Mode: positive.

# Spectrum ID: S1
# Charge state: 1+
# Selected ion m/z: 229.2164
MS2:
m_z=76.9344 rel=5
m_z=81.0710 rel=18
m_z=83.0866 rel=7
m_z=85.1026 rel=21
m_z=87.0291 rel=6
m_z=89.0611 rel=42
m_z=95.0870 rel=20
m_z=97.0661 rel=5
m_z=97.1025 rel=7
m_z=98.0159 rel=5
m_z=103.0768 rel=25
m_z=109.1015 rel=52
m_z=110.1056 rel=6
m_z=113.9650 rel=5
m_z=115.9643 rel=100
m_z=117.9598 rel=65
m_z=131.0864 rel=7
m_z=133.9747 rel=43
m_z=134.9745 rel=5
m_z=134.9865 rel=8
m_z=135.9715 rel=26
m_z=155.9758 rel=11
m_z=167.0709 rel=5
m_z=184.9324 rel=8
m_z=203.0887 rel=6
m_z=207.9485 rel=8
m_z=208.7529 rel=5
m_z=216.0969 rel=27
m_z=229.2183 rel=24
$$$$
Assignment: Likely formula C14H28O2 ([M+H]+, ion C14H29O2+). Elutes at 0.1 min.

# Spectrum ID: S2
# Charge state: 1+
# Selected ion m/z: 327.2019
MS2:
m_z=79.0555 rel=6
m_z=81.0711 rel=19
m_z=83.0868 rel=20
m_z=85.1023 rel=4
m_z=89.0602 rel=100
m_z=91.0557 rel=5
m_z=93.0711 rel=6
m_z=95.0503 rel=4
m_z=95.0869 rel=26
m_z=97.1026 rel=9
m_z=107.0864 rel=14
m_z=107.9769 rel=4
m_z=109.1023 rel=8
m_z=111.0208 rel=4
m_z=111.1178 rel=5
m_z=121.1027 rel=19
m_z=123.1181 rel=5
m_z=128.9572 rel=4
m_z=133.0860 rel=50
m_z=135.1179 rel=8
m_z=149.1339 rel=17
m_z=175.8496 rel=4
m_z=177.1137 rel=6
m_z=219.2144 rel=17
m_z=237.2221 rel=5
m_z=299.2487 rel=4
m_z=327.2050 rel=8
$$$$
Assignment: Low-mass fragments fit 133.0860 C6H13O3+, 107.0864 C8H11+, 89.0602 C4H9O2+. Ranked ion formulas (unconfirmed): C14H31O8+, score 0.11. Elutes at 0.1 min.

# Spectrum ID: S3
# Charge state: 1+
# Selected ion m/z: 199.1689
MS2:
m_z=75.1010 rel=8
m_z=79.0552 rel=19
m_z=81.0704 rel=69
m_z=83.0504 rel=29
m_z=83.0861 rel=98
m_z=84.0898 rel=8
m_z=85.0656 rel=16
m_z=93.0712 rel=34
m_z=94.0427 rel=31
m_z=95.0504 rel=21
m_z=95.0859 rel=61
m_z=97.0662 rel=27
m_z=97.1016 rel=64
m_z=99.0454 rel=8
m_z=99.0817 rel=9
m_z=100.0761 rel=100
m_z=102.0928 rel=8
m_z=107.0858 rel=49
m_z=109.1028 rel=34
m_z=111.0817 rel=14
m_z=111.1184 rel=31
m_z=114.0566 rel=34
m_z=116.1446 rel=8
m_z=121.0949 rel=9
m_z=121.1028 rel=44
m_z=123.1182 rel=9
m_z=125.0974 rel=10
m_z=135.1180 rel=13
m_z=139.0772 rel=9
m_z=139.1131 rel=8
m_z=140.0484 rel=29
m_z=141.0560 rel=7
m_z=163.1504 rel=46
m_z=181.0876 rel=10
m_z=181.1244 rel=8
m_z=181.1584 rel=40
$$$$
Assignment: The ion is C12H23O2+. Elutes at 0.2 min.

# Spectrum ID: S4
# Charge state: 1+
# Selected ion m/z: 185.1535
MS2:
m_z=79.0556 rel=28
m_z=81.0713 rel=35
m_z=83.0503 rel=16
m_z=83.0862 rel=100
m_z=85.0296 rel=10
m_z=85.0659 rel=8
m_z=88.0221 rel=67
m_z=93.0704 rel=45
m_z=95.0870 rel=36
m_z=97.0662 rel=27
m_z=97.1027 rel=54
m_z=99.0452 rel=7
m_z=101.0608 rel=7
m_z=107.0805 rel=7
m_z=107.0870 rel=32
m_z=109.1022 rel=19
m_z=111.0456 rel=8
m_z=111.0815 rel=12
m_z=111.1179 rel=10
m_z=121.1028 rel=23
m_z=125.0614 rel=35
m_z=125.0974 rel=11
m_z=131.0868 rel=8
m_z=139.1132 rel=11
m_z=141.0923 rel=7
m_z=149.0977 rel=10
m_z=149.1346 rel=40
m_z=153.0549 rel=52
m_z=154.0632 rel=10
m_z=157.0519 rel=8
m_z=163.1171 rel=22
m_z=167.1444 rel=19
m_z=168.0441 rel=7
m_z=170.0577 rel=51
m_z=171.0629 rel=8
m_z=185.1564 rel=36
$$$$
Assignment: Likely formula C11H20O2 ([M+H]+, ion C11H21O2+). Elutes at 0.2 min.

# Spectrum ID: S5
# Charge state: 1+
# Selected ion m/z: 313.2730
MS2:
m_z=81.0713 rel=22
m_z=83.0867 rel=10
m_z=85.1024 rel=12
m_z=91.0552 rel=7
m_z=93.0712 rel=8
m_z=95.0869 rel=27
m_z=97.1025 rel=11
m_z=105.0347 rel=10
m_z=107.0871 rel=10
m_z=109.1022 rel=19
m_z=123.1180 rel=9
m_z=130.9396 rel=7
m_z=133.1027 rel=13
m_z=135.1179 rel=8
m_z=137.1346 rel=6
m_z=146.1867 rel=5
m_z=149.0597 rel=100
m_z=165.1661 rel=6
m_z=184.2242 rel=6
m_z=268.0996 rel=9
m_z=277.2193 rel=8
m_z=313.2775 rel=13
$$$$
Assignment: Ion formula probably C19H37O3+. The call may need more than this one scan. Elutes at 0.2 min.

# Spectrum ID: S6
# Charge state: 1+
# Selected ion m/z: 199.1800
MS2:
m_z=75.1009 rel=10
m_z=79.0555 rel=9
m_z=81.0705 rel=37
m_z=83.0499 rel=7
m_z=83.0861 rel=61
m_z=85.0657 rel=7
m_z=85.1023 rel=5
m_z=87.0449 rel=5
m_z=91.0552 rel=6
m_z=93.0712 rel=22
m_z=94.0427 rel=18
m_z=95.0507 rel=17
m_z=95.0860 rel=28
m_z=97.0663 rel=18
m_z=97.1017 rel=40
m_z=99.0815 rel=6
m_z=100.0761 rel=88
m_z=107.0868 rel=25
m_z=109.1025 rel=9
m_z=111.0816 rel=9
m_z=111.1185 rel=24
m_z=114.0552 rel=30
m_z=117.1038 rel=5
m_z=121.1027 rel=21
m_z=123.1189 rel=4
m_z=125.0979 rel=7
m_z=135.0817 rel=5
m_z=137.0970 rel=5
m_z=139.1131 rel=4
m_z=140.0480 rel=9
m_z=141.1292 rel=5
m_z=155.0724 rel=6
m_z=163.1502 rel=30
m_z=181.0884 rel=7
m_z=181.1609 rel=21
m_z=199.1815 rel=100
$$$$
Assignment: Ion formula probably C11H23N2O+. The call may need more than this one scan. Elutes at 0.2 min.
Fragment ions: 199.1815 precursor | 111.0816 C7H11O+ loss of C4H12N2 | 100.0761 C5H10NO+ loss of C6H13N | 99.0815 C6H11O+ | 97.1017 C7H13+ | 95.0860 C7H11+ | 91.0552 C7H7+ | 85.1023 C6H13+ | 85.0657 C5H9O+ | 83.0861 C6H11+ | 83.0499 C5H7O+ | 81.0705 C6H9+

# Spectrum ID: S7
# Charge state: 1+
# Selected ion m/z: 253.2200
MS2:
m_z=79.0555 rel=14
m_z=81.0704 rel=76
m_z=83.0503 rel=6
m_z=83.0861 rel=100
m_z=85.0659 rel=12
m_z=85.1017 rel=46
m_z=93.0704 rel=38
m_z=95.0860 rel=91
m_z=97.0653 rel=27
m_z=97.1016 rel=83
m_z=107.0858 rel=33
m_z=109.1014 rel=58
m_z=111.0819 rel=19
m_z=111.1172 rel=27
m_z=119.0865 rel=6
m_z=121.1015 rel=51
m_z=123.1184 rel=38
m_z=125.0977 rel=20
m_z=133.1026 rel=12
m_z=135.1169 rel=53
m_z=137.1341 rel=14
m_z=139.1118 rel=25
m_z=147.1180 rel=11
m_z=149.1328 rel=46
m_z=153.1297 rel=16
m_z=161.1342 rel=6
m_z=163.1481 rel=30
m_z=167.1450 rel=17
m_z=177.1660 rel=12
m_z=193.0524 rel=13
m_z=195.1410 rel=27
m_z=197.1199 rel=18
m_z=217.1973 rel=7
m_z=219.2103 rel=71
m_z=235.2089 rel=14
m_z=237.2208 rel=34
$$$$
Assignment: Not annotated. Elutes at 0.2 min.

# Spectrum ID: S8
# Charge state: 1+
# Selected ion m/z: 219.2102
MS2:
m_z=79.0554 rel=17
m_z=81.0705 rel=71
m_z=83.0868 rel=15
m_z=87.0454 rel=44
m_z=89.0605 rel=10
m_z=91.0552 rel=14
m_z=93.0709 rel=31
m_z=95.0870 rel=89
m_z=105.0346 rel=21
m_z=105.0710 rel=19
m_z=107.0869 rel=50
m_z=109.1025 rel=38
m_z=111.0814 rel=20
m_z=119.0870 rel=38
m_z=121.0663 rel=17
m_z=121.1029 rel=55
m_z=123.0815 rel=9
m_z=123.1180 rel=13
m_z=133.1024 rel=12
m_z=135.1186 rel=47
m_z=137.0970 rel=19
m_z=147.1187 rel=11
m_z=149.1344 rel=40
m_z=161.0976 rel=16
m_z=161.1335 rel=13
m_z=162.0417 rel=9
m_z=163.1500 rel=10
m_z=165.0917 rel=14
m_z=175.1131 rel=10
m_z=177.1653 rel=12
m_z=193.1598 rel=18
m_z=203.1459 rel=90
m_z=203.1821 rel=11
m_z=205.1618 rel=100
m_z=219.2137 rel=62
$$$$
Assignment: The ion is C16H27+. This scan alone may not settle the call. Elutes at 0.3 min.

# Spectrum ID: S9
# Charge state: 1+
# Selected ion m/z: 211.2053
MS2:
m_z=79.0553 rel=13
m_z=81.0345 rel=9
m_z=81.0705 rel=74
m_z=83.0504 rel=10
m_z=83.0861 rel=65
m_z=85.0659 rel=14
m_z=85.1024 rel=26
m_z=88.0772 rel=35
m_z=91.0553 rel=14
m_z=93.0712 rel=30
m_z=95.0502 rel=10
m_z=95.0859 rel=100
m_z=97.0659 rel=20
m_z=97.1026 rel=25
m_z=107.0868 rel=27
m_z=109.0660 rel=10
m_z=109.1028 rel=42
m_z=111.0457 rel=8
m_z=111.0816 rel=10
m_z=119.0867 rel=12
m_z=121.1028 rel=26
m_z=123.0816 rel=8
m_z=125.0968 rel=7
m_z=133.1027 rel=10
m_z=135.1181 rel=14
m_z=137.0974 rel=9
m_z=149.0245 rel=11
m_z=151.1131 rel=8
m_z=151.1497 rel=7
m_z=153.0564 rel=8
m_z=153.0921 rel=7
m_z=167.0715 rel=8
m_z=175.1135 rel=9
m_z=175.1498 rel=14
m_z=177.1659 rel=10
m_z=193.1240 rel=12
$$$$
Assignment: The ion is C14H27O+. Elutes at 0.3 min.

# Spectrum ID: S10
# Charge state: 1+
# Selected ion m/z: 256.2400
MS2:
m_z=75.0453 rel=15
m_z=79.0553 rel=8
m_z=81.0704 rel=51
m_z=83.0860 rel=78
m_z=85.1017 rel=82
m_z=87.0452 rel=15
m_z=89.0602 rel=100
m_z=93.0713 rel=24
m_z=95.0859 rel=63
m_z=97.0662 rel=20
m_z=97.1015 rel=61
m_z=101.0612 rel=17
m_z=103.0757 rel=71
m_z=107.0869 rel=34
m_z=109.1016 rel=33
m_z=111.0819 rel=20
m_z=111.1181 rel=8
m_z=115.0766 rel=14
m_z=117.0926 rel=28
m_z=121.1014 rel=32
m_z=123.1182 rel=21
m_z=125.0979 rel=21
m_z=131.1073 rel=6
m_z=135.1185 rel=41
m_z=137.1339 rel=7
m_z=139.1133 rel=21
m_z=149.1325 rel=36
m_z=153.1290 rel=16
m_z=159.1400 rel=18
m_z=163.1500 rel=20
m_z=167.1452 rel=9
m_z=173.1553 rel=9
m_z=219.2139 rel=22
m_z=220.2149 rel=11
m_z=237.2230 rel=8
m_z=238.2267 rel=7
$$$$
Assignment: Low-mass fragments fit 109.1016 C8H13+, 97.1015 C7H13+, 95.0859 C7H11+, 85.1017 C6H13+, 83.0860 C6H11+, 81.0704 C6H9+. Elutes at 0.4 min.

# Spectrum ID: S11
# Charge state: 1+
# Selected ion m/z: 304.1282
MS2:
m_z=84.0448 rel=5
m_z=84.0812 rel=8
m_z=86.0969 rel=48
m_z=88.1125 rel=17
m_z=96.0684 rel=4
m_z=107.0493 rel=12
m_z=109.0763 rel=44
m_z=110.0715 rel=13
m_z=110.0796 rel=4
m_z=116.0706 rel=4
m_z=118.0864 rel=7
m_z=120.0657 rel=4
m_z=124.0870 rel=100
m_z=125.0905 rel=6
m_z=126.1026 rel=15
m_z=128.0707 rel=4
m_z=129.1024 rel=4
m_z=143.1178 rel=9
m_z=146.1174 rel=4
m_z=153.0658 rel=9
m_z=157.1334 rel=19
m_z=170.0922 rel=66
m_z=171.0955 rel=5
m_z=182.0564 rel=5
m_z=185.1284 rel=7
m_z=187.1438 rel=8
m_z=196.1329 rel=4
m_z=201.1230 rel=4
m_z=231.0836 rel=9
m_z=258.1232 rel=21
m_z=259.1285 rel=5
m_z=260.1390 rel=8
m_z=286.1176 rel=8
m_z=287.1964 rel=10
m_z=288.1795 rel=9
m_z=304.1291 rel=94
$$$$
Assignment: Likely formula C15H17N3O4 ([M+H]+, ion C15H18N3O4+). Class: Carboxylic acids and derivatives. Elutes at 0.5 min.
Candidates for C15H17N3O4 [M+H]+, with the chance of each: Cn1cncc1CC(NC(=O)Cc1ccc(O)cc1)C(=O)O (in silico): 19% | other: 81%
Fragment ions: 304.1291 precursor | 260.1390 C14H18N3O2+ loss of CO2 | 258.1232 C14H16N3O2+ loss of CH2O2 | 182.0564 C7H8N3O3+ | 170.0922 C7H12N3O2+ | 153.0658 C7H9N2O2+ | 129.1024 C6H13N2O+ | 126.1026 C6H12N3+ | 124.0870 C6H10N3+ | 118.0864 C5H12NO2+ | 116.0706 C5H10NO2+ | 110.0715 C5H8N3+ | 109.0763 C6H9N2+ | 107.0493 C7H7O+ | 86.0969 C5H12N+ | 84.0812 C5H10N+ | 84.0448 C4H6NO+

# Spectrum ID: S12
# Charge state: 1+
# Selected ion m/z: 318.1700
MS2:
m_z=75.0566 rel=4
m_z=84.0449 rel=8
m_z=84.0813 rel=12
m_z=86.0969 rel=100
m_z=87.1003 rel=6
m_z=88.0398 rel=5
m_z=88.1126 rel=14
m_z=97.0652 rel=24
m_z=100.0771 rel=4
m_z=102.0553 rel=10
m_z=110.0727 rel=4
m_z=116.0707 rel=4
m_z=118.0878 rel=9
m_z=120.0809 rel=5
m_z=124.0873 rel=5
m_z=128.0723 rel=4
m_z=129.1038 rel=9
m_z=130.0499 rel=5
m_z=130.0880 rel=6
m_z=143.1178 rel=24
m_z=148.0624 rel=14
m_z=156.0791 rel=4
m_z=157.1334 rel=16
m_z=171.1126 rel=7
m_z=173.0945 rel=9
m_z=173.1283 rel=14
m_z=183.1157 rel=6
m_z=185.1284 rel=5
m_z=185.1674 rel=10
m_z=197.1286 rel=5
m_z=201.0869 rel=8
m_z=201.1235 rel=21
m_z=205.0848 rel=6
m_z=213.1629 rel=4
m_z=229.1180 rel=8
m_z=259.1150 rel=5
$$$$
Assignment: Ion formula probably C18H24NO4+. Class: Carboxylic acids and derivatives. Elutes at 0.6 min.
Fragment ions: 130.0499 C5H8NO3+ | 120.0809 C8H10N+ | 116.0707 C5H10NO2+ | 102.0553 C4H8NO2+ | 97.0652 C6H9O+ | 88.1126 C5H14N+ | 88.0398 C3H6NO2+ | 86.0969 C5H12N+ | 84.0813 C5H10N+ | 84.0449 C4H6NO+

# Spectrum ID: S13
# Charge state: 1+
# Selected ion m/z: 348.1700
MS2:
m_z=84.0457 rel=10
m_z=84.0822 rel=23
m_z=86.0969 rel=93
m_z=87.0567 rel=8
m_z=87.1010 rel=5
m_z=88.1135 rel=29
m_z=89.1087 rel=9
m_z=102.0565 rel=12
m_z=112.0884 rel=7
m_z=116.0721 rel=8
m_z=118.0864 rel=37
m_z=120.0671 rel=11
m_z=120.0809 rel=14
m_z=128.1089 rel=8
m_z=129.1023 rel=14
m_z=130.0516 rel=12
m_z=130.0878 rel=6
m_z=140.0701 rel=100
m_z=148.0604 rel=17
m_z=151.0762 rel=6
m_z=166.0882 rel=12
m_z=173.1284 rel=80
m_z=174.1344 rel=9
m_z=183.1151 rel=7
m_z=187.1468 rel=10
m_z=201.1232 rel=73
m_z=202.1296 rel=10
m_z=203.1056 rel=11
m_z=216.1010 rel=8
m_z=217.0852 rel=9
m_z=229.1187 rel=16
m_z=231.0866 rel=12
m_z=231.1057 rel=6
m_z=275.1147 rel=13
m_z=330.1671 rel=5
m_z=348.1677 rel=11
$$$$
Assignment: Low-mass fragments fit 151.0762 C9H11O2+, 129.1023 C6H13N2O+, 120.0809 C8H10N+, 118.0864 C5H12NO2+, 86.0969 C5H12N+. Ranked ion formulas (unconfirmed): C13H26N5O4S+, score 0.09. Elutes at 0.6 min.

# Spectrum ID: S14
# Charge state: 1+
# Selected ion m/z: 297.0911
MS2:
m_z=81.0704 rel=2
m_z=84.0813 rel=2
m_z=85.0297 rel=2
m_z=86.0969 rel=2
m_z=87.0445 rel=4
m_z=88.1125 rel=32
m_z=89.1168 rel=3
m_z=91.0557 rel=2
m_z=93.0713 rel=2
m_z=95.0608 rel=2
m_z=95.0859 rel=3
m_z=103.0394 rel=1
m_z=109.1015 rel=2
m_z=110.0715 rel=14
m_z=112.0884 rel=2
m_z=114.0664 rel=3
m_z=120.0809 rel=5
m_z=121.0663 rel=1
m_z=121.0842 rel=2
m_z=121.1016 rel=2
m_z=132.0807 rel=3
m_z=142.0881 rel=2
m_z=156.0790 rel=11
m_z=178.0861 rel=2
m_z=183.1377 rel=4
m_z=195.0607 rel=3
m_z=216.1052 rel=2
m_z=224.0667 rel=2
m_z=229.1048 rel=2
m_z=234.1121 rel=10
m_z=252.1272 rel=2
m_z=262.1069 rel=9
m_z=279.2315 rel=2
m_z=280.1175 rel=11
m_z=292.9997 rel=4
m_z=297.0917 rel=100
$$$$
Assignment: Low-mass fragments fit 132.0807 C9H10N+, 120.0809 C8H10N+, 114.0664 C4H8N3O+, 109.1015 C8H13+, 95.0859 C7H11+, 95.0608 C5H7N2+, 88.1125 C5H14N+, 87.0445 C4H7O2+, 86.0969 C5H12N+, 84.0813 C5H10N+, 81.0704 C6H9+. Elutes at 0.6 min.

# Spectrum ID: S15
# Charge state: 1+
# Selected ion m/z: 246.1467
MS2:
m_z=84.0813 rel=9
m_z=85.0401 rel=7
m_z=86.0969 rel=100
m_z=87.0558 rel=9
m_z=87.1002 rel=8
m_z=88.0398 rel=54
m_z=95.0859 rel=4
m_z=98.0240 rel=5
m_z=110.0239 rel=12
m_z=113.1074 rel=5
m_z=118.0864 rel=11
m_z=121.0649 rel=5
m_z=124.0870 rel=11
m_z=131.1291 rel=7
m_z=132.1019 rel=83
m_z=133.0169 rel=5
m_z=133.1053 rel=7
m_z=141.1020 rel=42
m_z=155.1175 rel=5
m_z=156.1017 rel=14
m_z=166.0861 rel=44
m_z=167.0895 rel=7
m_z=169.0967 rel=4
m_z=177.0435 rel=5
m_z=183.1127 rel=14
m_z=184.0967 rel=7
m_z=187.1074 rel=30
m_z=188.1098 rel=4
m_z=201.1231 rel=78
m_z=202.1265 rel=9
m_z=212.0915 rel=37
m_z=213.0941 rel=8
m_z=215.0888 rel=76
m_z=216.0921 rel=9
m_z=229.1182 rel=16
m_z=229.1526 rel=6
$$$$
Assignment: Low-mass fragments fit 131.1291 C5H15N4+, 124.0870 C6H10N3+, 121.0649 C8H9O+, 118.0864 C5H12NO2+, 113.1074 C6H13N2+, 110.0239 C5H4NO2+, 98.0240 C4H4NO2+, 88.0398 C3H6NO2+, 87.0558 C3H7N2O+, 86.0969 C5H12N+, 85.0401 C3H5N2O+, 84.0813 C5H10N+. Elutes at 0.6 min.

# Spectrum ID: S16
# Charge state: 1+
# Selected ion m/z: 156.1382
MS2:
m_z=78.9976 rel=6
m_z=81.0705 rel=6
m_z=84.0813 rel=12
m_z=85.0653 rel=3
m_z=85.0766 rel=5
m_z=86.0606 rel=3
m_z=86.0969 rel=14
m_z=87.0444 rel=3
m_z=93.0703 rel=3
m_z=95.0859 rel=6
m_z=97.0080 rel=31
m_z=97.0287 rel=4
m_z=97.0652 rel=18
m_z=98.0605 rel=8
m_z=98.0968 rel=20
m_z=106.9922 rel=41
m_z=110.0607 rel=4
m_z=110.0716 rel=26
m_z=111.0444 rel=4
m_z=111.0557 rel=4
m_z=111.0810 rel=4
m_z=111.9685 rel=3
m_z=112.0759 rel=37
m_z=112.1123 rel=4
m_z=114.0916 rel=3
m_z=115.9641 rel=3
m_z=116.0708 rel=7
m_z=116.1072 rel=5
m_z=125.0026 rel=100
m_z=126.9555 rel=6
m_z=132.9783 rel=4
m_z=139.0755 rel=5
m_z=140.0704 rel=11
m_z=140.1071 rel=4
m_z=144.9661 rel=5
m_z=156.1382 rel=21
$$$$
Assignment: The ion is C9H18NO+. Another ion of the same compound would help confirm this. Some main peaks are unassigned, so the spectrum may be mixed. Elutes at 0.6 min.

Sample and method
Organism: Homo sapiens
Instrument: Q Exactive
Preparation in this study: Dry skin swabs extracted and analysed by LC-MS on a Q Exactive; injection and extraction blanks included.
Clinical group: post rupture
Material: skin swab, left hip (dry swab)
Time: 18 days since placement
Study: Swabs from Forensics Body Decomposition Project
